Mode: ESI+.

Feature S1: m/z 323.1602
Masse 166.098 Int. 0.02
Masse 259.106 Int. 0.02
Masse 261.123 Int. 0.04 <C14H17N2O3+>
Masse 277.119 Int. 0.03 <C14H17N2O4+>
Masse 277.156 Int. 0.03
Masse 287.103 Int. 0.03
Masse 291.134 Int. 0.02 <C15H19N2O4+>
Masse 305.114 Int. 0.12
Masse 305.151 Int. 0.11 <C16H21N2O4+>
Masse 323.162 Int. 1.00 <precursor>
Best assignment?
Tentative composition C16H23N2O5+. A better scan would help confirm this. Retention 165 s.

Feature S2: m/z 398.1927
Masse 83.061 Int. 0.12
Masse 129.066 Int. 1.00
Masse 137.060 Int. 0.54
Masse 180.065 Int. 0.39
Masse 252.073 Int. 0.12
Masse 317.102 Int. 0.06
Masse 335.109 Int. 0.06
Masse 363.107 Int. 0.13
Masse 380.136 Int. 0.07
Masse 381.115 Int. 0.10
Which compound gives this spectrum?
Tentative formulas, best first: C18H28N3O7+ 0.31. Low-mass fragments fit 137.060 C8H9O2+, 129.066 C5H9N2O2+, 83.061 C4H7N2+. Retention 166 s.

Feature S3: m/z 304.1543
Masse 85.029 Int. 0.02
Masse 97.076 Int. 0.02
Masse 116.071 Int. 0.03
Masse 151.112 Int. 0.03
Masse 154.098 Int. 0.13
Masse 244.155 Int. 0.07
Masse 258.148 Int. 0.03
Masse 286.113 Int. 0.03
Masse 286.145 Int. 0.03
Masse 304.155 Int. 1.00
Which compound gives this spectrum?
Losses from the precursor: CH2O2 to 258.148. Low-mass fragments fit 154.098 C7H12N3O+, 151.112 C10H15O+, 116.071 C5H10NO2+, 97.076 C5H9N2+, 85.029 C4H5O2+. Retention 169 s.

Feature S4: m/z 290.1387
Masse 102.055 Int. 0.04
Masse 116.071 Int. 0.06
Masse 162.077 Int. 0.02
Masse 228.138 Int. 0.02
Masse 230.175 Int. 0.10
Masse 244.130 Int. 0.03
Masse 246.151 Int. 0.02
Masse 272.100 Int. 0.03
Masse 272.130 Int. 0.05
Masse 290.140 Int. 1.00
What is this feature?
Tentative composition C16H20NO4+. A better scan would help confirm this. Retention 173 s.

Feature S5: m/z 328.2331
Masse 87.044 Int. 0.02
Masse 89.060 Int. 0.80 <C4H9O2+>
Masse 133.086 Int. 0.63
Masse 177.112 Int. 0.23 <C8H17O4+>
Masse 195.123 Int. 0.04 <C8H19O5+>
Masse 239.149 Int. 0.05 <C10H23O6+>
Masse 283.175 Int. 1.00 <C12H27O7+>
Masse 311.111 Int. 0.02
Masse 328.233 Int. 0.03 <precursor>
Annotation?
Tentatively CCOCCOCCOCCOCCOCCOCCO (C14H30O7, [M+NH4]+). Class: Organooxygen compounds. Retention 175 s.
Candidates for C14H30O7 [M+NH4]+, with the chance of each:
  CCOCCOCCOCCOCCOCCOCCO, p=0.63
  none of these, p=0.37

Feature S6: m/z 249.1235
Masse 86.097 Int. 0.08 <C5H12N+>
Masse 103.123 Int. 0.10
Masse 119.049 Int. 0.03 <C8H7O+>
Masse 147.044 Int. 0.57 <C9H7O2+>
Masse 203.082 Int. 0.03 <C11H11N2O2+>
Masse 203.119 Int. 0.08 <C12H15N2O+>
Masse 221.093 Int. 0.03
Masse 231.076 Int. 0.04
Masse 231.113 Int. 0.37 <C13H15N2O2+>
Masse 249.124 Int. 1.00 <precursor>
Annotation?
Composition C13H17N2O3+; not identified further. A better scan would help confirm this. Retention 177 s.

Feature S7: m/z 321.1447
Masse 86.097 Int. 0.02 <C5H12N+>
Masse 257.186 Int. 0.05
Masse 275.140 Int. 0.03 <C15H19N2O3+>
Masse 276.170 Int. 0.02
Masse 277.156 Int. 0.02
Masse 289.118 Int. 0.07 <C15H17N2O4+>
Masse 303.097 Int. 0.06
Masse 303.135 Int. 0.11 <C16H19N2O4+>
Masse 304.120 Int. 0.02
Masse 321.146 Int. 1.00 <precursor>
Which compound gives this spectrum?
Tentative composition C16H21N2O5+. Retention 178 s.

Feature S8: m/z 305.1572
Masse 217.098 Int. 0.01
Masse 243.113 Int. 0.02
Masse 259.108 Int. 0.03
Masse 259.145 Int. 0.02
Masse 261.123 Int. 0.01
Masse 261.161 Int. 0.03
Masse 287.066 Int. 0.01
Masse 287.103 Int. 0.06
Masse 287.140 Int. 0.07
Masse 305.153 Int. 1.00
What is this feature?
No annotation. Retention 179 s.

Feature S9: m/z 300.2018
Masse 86.097 Int. 0.19
Masse 89.060 Int. 1.00 <C4H9O2+>
Masse 116.071 Int. 0.25
Masse 133.086 Int. 0.64
Masse 177.113 Int. 0.20
Masse 256.107 Int. 0.14
Masse 265.108 Int. 0.18
Masse 282.083 Int. 0.18
Masse 283.113 Int. 0.16
Masse 283.175 Int. 0.54 <C12H27O7+>
Identity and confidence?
Tentative composition C12H30NO7+. Retention 180 s.

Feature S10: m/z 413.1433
Masse 111.044 Int. 0.04 <C6H7O2+>
Masse 120.065 Int. 0.18 <C4H10NO3+>
Masse 136.062 Int. 1.00 <C5H6N5+ protonated adenine>
Masse 162.041 Int. 0.80 <C6H4N5O+>
Masse 268.103 Int. 0.03
Masse 281.099 Int. 0.78 <C10H13N6O4+>
Masse 349.131 Int. 0.03
Masse 378.120 Int. 0.03
Masse 395.132 Int. 0.03
Masse 396.130 Int. 0.03
What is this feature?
Likely N6-Threonylcarbamoyladenosine, CC(O)C(NC(=O)Nc1ncnc2c1ncn2C1OC(CO)C(O)C1O)C(=O)O (C15H20N6O8, [M+H]+). Retention 181 s.
Candidates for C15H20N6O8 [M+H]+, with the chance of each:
  N6-Threonylcarbamoyladenosine, CC(O)C(NC(=O)Nc1ncnc2c1ncn2C1OC(CO)C(O)C1O)C(=O)O, p=0.74
  none of these, p=0.26

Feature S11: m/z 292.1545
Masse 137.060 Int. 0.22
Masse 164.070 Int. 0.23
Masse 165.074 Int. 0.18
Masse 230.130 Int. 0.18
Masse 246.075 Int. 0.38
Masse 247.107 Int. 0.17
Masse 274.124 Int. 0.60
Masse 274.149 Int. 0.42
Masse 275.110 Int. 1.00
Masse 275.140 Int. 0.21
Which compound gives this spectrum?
Low-mass fragments fit 137.060 C8H9O2+. Retention 183 s.

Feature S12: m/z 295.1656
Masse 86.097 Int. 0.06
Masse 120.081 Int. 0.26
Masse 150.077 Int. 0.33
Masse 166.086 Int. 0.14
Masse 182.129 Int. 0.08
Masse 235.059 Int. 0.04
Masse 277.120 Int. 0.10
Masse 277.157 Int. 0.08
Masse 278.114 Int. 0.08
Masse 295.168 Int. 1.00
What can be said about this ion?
Low-mass fragments fit 166.086 C9H12NO2+, 150.077 C6H8N5+, 120.081 C8H10N+, 86.097 C5H12N+. Retention 185 s.

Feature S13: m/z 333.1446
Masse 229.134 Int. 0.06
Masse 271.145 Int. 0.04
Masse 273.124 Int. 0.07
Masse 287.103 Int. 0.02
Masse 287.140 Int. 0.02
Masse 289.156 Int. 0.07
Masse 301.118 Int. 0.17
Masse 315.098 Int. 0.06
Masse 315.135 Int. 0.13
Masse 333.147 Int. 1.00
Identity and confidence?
Losses from the precursor: CH4O to 301.118, CH2O2 to 287.140, C2H6O to 287.103, C2H4O2 to 273.124. Retention 188 s.

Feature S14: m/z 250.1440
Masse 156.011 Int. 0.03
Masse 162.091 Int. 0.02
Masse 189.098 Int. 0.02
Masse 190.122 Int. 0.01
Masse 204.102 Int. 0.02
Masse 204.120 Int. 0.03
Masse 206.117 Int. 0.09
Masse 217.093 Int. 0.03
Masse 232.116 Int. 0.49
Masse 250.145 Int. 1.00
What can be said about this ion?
Composition C14H20NO3+; not identified further. Another ion of the same compound would help confirm this. Retention 190 s.

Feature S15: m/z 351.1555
Masse 111.044 Int. 0.05 <C6H7O2+>
Masse 242.104 Int. 0.03
Masse 260.115 Int. 0.04
Masse 291.133 Int. 0.03 <C15H19N2O4+>
Masse 301.118 Int. 0.14 <C16H17N2O4+>
Masse 315.096 Int. 0.05
Masse 319.129 Int. 0.61 <C16H19N2O5+>
Masse 333.107 Int. 0.14
Masse 333.144 Int. 0.11 <C17H21N2O5+>
Masse 351.155 Int. 1.00 <precursor>
Best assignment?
Tentative composition C17H23N2O6+. Retention 192 s.

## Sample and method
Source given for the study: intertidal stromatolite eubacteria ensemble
Mass spectrometer: Q Exactive
Study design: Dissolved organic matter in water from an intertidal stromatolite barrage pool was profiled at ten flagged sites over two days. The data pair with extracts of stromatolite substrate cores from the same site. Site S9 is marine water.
Material: pool water (dissolved organic matter)
Method: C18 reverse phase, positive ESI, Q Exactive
Site: S5
Setting: stromatolite barrage pool
Title: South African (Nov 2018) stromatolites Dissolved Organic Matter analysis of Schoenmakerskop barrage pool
